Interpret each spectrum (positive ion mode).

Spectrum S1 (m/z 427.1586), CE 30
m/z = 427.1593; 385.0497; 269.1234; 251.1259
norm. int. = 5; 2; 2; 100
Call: Ion C18H28NaO10+, likely [M+Na]+ of C18H28O10; structure open. A better scan would help confirm this.
Peak assignments: 251.1259 C12H20NaO4+; 427.1593 C18H28NaO10+ precursor

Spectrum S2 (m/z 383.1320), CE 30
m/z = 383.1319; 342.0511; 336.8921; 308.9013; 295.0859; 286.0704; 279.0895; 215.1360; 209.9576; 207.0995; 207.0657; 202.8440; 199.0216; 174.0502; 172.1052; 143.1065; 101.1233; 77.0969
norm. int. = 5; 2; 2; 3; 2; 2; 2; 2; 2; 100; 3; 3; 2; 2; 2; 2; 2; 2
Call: Ion C16H24NaO9+, likely [M+Na]+ of C16H24O9; structure open. A better scan would help confirm this.
Peak assignments: 207.0995 C10H16NaO3+; 383.1319 C16H24NaO9+ precursor

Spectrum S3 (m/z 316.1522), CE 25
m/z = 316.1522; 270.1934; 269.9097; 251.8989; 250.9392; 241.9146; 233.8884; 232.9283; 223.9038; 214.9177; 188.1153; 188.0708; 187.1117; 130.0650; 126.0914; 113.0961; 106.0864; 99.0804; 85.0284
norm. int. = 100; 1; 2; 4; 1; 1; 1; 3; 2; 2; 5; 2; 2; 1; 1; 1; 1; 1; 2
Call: Fragments with one fitting formula: 130.0650 C9H8N+, 126.0914 C7H12NO+, 113.0961 C7H13O+, 106.0864 C4H12NO2+, 99.0804 C6H11O+, 85.0284 C4H5O2+. No formula scored well. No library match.

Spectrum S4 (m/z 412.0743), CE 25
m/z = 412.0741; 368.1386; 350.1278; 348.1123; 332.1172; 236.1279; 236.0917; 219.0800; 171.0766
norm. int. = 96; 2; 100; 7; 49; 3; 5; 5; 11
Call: Losses from the precursor: SO3 to 332.1172. Fragments with one fitting formula: 171.0766 C7H11N2O3+. No formula scored well. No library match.

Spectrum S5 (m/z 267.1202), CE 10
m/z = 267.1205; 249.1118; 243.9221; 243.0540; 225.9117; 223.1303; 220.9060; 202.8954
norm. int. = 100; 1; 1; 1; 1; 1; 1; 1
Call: Best ion formula, uncertain: C12H20NaO5+. A better scan would help confirm this.

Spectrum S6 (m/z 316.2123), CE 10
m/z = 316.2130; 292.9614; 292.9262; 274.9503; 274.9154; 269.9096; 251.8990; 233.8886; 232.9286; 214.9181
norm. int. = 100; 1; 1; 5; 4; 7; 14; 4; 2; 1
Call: The ion is C16H30NO5+. A better scan would help confirm this.

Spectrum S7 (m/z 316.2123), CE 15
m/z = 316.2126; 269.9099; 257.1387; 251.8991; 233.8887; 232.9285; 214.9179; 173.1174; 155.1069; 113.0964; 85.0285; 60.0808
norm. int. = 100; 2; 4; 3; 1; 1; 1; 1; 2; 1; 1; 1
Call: A weak lead: CAR 9:1;O, C16H29NO5, [M+H]+.
Peak assignments: 60.0808 C3H10N+; 85.0285 C4H5O2+; 113.0964 C7H13O+; 155.1069 C9H15O2+; 173.1174 C9H17O3+; 257.1387 C13H21O5+; 316.2126 C16H30NO5+ precursor

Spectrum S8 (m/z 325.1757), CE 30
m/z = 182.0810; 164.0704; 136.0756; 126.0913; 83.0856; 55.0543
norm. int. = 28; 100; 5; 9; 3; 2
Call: The ion is C16H25N2O5+. A better scan would help confirm this.
Peak assignments: 126.0913 C7H12NO+; 136.0756 C8H10NO+; 164.0704 C9H10NO2+; 182.0810 C9H12NO3+

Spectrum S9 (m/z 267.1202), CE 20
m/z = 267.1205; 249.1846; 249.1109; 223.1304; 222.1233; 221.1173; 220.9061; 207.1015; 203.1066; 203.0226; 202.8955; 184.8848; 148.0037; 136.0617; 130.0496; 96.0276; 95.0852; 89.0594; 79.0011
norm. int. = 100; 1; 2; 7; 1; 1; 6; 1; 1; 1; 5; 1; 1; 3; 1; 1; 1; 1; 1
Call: Best ion formula, uncertain: C12H20NaO5+. A better scan would help confirm this.

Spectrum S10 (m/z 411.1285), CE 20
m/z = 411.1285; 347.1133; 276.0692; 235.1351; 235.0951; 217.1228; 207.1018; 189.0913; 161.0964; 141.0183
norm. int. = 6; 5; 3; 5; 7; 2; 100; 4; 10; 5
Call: Best ion formula, uncertain: C19H23O10+.
Peak assignments: 141.0183 C6H5O4+; 161.0964 C11H13O+; 189.0913 C12H13O2+; 207.1018 C12H15O3+; 347.1133 C18H19O7+; 411.1285 C19H23O10+ precursor

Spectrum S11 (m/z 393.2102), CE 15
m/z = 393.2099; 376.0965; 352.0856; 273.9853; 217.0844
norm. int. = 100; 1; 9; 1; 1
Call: Best ion formula, uncertain: C16H34NaO9+. This ion alone may not settle the call.

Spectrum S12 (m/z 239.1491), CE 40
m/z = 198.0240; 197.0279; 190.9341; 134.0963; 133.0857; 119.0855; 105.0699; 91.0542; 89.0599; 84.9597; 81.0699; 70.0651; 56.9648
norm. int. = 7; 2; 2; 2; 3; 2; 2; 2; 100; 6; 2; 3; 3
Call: Tentatively pentaethylene glycol, OCCOCCOCCOCCOCCO (C10H22O6, [M+H]+).
Ranked candidates for C10H22O6 [M+H]+: 57% pentaethylene glycol, OCCOCCOCCOCCOCCO; 43% not listed
Peak assignments: 89.0599 C4H9O2+

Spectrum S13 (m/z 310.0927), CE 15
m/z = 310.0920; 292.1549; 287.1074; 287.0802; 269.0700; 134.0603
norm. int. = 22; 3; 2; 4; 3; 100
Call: Ion C14H16NO7+, likely [M+H]+ of C14H15NO7; structure open. A better scan would help confirm this.
Ranked candidates for C14H15NO7 [M+H]+: 25% O=C(Oc1c[nH]c2ccccc12)C1OC(O)(CO)C(O)C1O; 13% Indoxyl-beta-glucuronide, O=C(O)C1OC(Oc2c[nH]c3ccccc23)C(O)C(O)C1O; 62% not listed
Peak assignments: 134.0603 C8H8NO+; 310.0920 C14H16NO7+ precursor

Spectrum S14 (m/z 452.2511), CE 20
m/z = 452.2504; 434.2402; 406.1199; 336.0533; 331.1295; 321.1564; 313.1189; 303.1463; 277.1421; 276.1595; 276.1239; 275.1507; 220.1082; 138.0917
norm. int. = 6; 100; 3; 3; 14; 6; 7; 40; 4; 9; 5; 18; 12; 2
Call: Losses from the precursor: H2O to 434.2402. No formula scored well. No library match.

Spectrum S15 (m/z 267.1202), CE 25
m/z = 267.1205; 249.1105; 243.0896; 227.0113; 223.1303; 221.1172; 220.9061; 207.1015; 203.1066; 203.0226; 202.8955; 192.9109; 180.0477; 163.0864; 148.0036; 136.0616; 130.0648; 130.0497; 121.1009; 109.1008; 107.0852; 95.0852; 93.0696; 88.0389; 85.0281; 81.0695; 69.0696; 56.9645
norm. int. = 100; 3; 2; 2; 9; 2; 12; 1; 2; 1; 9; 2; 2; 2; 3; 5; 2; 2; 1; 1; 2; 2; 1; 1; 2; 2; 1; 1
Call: Best ion formula, uncertain: C12H20NaO5+. A better scan would help confirm this.

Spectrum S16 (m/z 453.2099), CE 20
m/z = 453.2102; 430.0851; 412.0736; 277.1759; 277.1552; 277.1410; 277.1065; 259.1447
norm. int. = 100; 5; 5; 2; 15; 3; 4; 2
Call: The ion is C18H38KO10+. This ion alone may not settle the call.

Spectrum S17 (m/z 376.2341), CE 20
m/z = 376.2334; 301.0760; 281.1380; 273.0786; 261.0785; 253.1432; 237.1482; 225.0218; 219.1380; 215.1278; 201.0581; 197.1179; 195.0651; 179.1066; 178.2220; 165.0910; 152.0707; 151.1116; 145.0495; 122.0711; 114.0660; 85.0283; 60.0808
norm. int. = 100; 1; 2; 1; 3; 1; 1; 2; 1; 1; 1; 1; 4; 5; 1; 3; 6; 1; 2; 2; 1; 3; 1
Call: A weak lead: CAR 11:1;O3, C18H33NO7, [M+H]+. A better scan would help confirm this.
Peak assignments: 60.0808 C3H10N+; 85.0283 C4H5O2+; 145.0495 C6H9O4+; 151.1116 C10H15O+; 152.0707 C8H10NO2+; 165.0910 C10H13O2+; 179.1066 C11H15O2+; 195.0651 C10H11O4+; 197.1179 C11H17O3+; 215.1278 C11H19O4+; 281.1380 C15H21O5+; 376.2334 C18H34NO7+ precursor

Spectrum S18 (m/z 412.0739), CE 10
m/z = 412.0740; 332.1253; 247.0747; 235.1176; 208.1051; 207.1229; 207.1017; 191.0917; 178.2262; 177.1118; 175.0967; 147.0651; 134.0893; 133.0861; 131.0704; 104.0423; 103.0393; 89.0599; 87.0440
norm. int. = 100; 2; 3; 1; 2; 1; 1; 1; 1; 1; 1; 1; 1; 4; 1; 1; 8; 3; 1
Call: Fragments with one fitting formula: 147.0651 C6H11O4+, 133.0861 C6H13O3+, 131.0704 C6H11O3+, 103.0393 C4H7O3+, 89.0599 C4H9O2+, 87.0440 C4H7O2+. Possible markers: 133.0861 (polyethylene glycol unit), 89.0599 (polyethylene glycol unit). No formula scored well. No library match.

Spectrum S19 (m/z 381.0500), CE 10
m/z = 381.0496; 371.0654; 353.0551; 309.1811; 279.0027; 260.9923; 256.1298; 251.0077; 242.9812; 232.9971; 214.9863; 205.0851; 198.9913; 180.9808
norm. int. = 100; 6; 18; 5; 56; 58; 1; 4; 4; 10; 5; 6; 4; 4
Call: Reads as inorganic or metal-containing ion. A better scan would help confirm this.

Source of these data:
Organism listed for the study: Homo sapiens
Data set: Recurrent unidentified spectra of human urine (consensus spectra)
